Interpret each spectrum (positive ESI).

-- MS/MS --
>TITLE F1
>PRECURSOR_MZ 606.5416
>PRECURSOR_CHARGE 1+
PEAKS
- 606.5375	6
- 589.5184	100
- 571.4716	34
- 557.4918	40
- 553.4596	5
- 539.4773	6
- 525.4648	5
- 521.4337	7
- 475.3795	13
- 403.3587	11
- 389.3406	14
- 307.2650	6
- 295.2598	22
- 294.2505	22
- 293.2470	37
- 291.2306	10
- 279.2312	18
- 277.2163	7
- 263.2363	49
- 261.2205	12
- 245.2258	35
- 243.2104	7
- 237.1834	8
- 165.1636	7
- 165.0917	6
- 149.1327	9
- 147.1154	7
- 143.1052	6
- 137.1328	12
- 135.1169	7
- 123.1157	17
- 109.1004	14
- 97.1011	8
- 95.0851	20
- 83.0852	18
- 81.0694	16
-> By mass alone: 165.1636 C12H21+, 149.1327 C11H17+, 135.1169 C10H15+, 97.1011 C7H13+, 95.0851 C7H11+, 83.0852 C6H11+, 81.0694 C6H9+. RT = 209 s

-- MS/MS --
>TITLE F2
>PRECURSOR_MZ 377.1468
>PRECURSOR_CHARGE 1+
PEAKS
- 317.1136	26
- 257.0916	38 C14H13N2O3+ (C3H8N2O3 lost)
- 243.0871	79 C12H11N4O2+ (C5H10O4 lost)
- 213.1003	5
- 200.0817	23 C11H10N3O+ (C6H11NO5 lost)
- 199.0741	6 C13H11O2+ (C4H10N4O4 lost)
- 198.0659	63 C11H8N3O+ (C6H13NO5 lost)
- 197.0723	4
- 172.0873	100 C10H10N3+
- 171.0912	10 C11H11N2+
- 170.0710	7 C10H8N3+
- 157.0761	7 C10H9N2+
- 145.0764	5 C9H9N2+
- 103.0539	5 C8H7+
- 99.0437	6 C5H7O2+
- 84.0800	8 C5H10N+
- 81.0331	11 C5H5O+
- 75.0429	5
- 73.0268	9
- 70.0645	16 C4H8N+
- 69.0335	32 C4H5O+
- 61.0285	15 C2H5O2+
- 57.0332	34 C3H5O+
- 56.0487	7 C3H6N+
- 53.0379	8 C4H5+
- 45.0330	18 C2H5O+
- 43.0546	11 C3H7+
- 43.0170	22 C2H3O+
-> Tentatively Riboflavin, Cc1cc2nc3c(=O)[nH]c(=O)nc-3n(CC(O)C(O)C(O)CO)c2cc1C (C17H20N4O6, [M+H]+). Likely class: Pteridines and derivatives. Confidence 0.66. RT = 491 s.
Possible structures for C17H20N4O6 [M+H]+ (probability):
0.66 Riboflavin, Cc1cc2nc3c(=O)[nH]c(=O)nc-3n(CC(O)C(O)C(O)CO)c2cc1C
0.12 Cc1cc2nc(-c3nnco3)c(=O)n(CC(O)C(O)C(O)CO)c2cc1C
0.06 Cc1cc2nc3[nH]c(=O)n(CC(O)C(O)C(O)CO)c(=O)c3nc2cc1C
0.16 something else

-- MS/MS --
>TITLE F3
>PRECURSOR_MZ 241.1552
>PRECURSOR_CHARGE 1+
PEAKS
- 84.0805	33 C5H10N+ (C7H11NO3 lost)
- 72.0803	5 C4H10N+ (C8H11NO3 lost)
- 70.0648	20 C4H8N+ (C8H13NO3 lost)
- 58.0649	100 C3H8N+ (C9H13NO3 lost)
-> The ion is C12H21N2O3+. Confidence 0.99. RT = 676 s.
Possible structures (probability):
0.30 N,N-dimethyl-prolyl-proline, C[N+]1(C)CCCC1C(=O)N1CCCC1C(=O)O as [M]+
0.03 CN(C)CC1(C(=O)N2CCCC2C(=O)O)CC1 as [M+H]+ (in silico)
0.03 CN(C)CCC=CC(=O)N1CCCC1C(=O)O as [M+H]+ (in silico)
0.64 something else

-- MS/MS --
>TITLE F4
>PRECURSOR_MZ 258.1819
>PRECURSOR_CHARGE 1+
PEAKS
- 136.0752	6 C8H10NO+ (C4H14N2O2 lost)
- 126.0764	6
- 122.0589	6 C7H8NO+ (C5H16N2O2 lost)
- 101.0227	12 C4H5O3+ (C8H19N3 lost)
- 100.0392	7 C4H6NO2+ (C8H18N2O lost)
- 98.0963	16 C6H12N+ (C6H12N2O3 lost)
- 84.0807	38 C5H10N+ (C7H14N2O3 lost)
- 84.0443	7 C4H6NO+ (C8H18N2O2 lost)
- 73.0271	7
- 72.0806	15 C4H10N+ (C8H14N2O3 lost)
- 72.0445	4 C3H6NO+ (C9H18N2O2 lost)
- 70.0646	100 C4H8N+ (C8H16N2O3 lost)
- 67.0535	5 C5H7+ (C7H17N3O3 lost)
- 58.0644	8 C3H8N+
- 56.0492	6 C3H6N+
- 55.0532	13 C4H7+
- 55.0181	8 C3H3O+
- 44.0490	16 C2H6N+
- 42.0334	9 C2H4N+
-> Tentative composition C12H24N3O3+. Confidence 0.67. RT = 810 s

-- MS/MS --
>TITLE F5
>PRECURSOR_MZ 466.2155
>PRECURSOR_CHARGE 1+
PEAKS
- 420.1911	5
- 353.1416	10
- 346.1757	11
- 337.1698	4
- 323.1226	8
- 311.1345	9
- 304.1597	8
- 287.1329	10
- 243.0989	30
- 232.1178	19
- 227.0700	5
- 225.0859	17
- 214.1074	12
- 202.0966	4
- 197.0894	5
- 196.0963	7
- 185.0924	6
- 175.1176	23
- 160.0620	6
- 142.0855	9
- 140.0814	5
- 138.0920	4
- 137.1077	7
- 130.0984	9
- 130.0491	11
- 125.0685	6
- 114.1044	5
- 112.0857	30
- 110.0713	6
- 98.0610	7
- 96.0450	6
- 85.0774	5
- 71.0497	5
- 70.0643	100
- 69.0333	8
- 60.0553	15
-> By mass alone: 142.0855 C7H12NO2+, 110.0713 C5H8N3+, 69.0333 C4H5O+. RT = 1160 s

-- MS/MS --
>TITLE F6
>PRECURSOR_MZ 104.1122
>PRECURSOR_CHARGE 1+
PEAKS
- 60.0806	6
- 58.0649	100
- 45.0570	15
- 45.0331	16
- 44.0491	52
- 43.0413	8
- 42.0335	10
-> Not annotated. RT = 1303 s

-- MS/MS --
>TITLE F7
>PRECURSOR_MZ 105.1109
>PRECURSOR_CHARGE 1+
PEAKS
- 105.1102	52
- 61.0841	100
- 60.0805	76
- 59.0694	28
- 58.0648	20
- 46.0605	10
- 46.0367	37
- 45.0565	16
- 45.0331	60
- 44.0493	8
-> The ion is C5H14NO+. The selected precursor is its M+1 isotope peak. Confidence 0.92. RT = 1312 s

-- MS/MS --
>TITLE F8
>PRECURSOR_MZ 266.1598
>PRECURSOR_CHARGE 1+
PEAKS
- 266.1600	100 C11H24NO6+ precursor
- 145.0511	4
- 144.0472	6
- 127.0389	2 C6H7O3+ (C5H17NO3 lost)
- 123.0743	32
- 122.0715	30 C8H10O+•
- 104.1068	45 C5H14NO+ (C6H10O5 lost)
- 104.0695	3 C4H10NO2+ (C7H14O4 lost)
- 99.0444	2 C5H7O2+ (C6H17NO4 lost)
- 97.0286	2 C5H5O2+ (C6H19NO4 lost)
- 87.0434	7 C4H7O2+ (C7H17NO4 lost)
- 86.0604	9 C4H8NO+ (C7H16O5 lost)
- 85.0287	4 C4H5O2+ (C7H19NO4 lost)
- 82.0477	2
- 81.0450	2
- 73.0284	3 C3H5O2+ (C8H19NO4 lost)
- 69.0329	2 C4H5O+ (C7H19NO5 lost)
-> [M]+ of C11H24NO6; a weak lead is C[N+](C)(C)CCOC1OC(CO)C(O)C(O)C1O or something close to it. Confidence 0.50. RT = 1400 s.
Possible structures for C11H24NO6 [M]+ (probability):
0.50 C[N+](C)(C)CCOC1OC(CO)C(O)C(O)C1O
0.07 C[N+](C)(C)CCOCC1OC(O)C(O)C(O)C1O
0.03 C[N+](C)(C)CCOC1(CO)OC(CO)C(O)C1O (in silico)
0.40 something else

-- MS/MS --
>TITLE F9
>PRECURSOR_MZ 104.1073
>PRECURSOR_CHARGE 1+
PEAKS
- 104.1067	100 C5H14NO+ precursor
- 87.0423	1
- 86.0596	12
- 77.0125	1
- 60.0806	20 C3H10N+ (C2H4O lost)
- 59.0720	1
- 58.0643	4 C3H8N+ (C2H6O lost)
- 57.0331	5 C3H5O+ (C2H9N lost)
- 45.0332	5 C2H5O+ (C3H9N lost)
-> [M]+ of C5H14NO; probably Choline, C[N+](C)(C)CCO or a near isomer. Likely class: Organonitrogen compounds. Confidence 0.82. RT = 1604 s.
Possible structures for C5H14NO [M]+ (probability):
0.44 Choline, C[N+](C)(C)CCO
0.56 something else

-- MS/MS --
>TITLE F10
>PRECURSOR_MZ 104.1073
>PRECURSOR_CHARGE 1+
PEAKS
- 104.1066	100 C5H14NO+ precursor
- 86.0983	2
- 86.0599	29
- 60.0811	10 C3H10N+ (C2H4O lost)
- 58.0641	3 C3H8N+ (C2H6O lost)
- 57.0337	11 C3H5O+ (C2H9N lost)
- 55.0533	1 C4H7+ (CH7NO lost)
- 45.0326	5 C2H5O+ (C3H9N lost)
-> The ion is C5H14NO+. Likely class: Organonitrogen compounds. Confidence 1.00. RT = 1643 s

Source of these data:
Organism or sample type: Mus musculus
MS platform: Agilent 6545 series quadrupole
Mouse group: C
Material: feces
Time: day 14
Strain: C57BL/6
Project: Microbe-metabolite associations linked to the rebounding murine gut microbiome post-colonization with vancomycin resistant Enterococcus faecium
